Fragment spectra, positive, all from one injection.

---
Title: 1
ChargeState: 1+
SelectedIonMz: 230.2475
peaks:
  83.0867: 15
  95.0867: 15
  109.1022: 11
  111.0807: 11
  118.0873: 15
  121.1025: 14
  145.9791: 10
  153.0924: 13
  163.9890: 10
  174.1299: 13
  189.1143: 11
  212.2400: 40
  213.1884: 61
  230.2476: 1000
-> Main product ions: 109.1022 C8H13+, 95.0867 C7H11+, 83.0867 C6H11+. Ion formula probably C14H32NO+. Eluted at 4.8 min.

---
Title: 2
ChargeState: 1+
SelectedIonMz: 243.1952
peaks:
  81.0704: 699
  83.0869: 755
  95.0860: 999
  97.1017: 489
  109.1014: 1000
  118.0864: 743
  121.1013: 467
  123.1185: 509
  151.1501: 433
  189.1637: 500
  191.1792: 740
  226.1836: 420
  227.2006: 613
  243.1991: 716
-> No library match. No formula scored well. Losses from the precursor: 3 H2O to 189.1637. Small ions: 109.1014 C8H13+, 97.1017 C7H13+, 95.0860 C7H11+, 81.0704 C6H9+. Eluted at 4.9 min.

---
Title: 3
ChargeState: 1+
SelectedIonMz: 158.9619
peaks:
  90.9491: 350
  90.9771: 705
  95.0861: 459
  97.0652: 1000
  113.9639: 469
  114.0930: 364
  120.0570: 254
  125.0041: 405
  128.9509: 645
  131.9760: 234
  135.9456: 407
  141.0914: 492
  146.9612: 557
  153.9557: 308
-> Likely inorganic or metal-containing ion. This scan alone may not settle the call. Eluted at 4.7 min.

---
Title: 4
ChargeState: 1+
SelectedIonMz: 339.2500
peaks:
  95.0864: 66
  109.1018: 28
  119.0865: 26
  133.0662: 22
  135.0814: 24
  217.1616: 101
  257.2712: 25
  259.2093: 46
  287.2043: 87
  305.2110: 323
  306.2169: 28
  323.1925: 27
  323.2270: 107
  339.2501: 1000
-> Ion formula C18H36NaO4+; adduct and structure open. This scan alone may not settle the call. Eluted at 4.7 min.

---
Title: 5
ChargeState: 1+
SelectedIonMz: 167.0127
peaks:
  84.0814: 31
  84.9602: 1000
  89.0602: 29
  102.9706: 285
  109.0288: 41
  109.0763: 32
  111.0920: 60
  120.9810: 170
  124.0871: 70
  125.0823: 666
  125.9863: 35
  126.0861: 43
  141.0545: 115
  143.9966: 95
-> Reads as calcium adduct ion (CaC5H7N2O2+). This scan alone may not settle the call. Eluted at 4.8 min.

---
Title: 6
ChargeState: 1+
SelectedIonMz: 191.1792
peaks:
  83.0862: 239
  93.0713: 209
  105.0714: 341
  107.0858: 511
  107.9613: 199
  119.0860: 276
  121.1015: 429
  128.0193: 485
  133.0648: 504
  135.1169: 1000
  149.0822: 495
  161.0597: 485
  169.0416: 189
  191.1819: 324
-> Ion formula probably C14H23+. This scan alone may not settle the call. Some main peaks are unassigned, so the spectrum may be mixed. Eluted at 4.7 min.

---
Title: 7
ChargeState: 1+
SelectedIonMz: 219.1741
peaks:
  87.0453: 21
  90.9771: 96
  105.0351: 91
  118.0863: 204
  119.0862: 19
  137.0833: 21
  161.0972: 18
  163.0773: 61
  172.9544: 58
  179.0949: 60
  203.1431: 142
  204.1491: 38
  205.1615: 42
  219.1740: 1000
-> Main product ions: 203.1431 C14H19O+, 161.0972 C11H13O+, 119.0862 C9H11+. Ion C15H23O+, likely [M+H]+ of C15H22O; structure open. Eluted at 4.9 min.

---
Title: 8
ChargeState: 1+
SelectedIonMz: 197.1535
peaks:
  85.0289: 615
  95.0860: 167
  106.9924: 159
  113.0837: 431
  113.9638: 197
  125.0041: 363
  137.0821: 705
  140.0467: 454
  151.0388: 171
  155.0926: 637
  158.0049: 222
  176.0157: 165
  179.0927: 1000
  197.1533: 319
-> Peaks explained: 95.0860 C7H11+, 85.0289 C4H5O2+. Ion formula C12H21O2+; adduct and structure open. Some main peaks are unassigned, so the spectrum may be mixed. Eluted at 4.7 min.

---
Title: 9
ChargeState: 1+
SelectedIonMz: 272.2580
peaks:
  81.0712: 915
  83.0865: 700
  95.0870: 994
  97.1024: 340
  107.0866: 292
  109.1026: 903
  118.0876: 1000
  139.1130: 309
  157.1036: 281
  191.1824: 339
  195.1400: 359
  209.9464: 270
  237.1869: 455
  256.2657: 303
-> Ion formula C16H34NO2+; adduct and structure open. Eluted at 4.9 min.

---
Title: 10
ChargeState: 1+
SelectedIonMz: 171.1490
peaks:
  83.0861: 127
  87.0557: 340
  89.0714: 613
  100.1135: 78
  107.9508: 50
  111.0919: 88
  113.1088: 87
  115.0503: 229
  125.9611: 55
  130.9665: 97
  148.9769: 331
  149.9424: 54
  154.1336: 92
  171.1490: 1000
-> Main product ions: 89.0714 C3H9N2O+, 87.0557 C3H7N2O+. Ion C9H19N2O+, likely [M+H]+ of C9H18N2O; structure open. Eluted at 4.9 min.
Structure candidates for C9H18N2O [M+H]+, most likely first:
1-Cyclohexyl-3-ethylurea, CCNC(=O)NC1CCCCC1 (0.12)
other (0.88)

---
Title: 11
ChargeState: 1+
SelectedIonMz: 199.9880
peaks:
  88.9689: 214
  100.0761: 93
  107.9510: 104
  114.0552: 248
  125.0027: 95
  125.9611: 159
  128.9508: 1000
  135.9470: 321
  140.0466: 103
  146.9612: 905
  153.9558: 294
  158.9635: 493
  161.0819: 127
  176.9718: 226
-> Likely inorganic or metal-containing ion. Eluted at 4.7 min.

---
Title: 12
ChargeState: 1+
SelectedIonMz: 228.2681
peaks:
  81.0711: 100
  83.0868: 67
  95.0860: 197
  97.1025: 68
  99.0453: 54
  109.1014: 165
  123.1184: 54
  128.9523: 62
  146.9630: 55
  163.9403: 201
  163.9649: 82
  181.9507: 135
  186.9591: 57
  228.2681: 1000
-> Ion formula C15H34N+; adduct and structure open. Eluted at 5.0 min.

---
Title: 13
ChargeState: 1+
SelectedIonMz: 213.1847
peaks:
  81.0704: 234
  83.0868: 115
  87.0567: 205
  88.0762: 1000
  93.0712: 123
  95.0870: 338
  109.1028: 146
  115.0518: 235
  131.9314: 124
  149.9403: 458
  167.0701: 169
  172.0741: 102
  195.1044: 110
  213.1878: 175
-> Ion formula probably C13H25O2+. Some main peaks are unassigned, so the spectrum may be mixed. Eluted at 4.9 min.

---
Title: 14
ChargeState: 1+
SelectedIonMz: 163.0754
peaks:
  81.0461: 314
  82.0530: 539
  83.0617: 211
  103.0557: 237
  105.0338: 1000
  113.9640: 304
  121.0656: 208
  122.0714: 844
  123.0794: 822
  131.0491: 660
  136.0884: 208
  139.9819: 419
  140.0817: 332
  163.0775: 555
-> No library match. No formula scored well. Losses from the precursor: CH4O to 131.0491, C2H2O to 121.0656, C2H4O2 to 103.0557. Small ions: 131.0491 C9H7O+, 122.0714 C6H8N3+, 121.0656 C8H9O+. Eluted at 4.8 min.

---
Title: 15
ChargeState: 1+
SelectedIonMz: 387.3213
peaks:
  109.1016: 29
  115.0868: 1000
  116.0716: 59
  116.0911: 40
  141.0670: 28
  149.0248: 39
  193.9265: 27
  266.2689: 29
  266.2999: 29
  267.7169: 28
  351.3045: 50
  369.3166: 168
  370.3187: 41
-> Ion C21H43N2O4+, likely [M+H]+ of C21H42N2O4; structure open. This scan alone may not settle the call. Eluted at 4.8 min.

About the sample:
Instrument: Orbitrap (Q-Exactive)
Study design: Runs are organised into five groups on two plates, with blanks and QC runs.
Run type: blank
Repository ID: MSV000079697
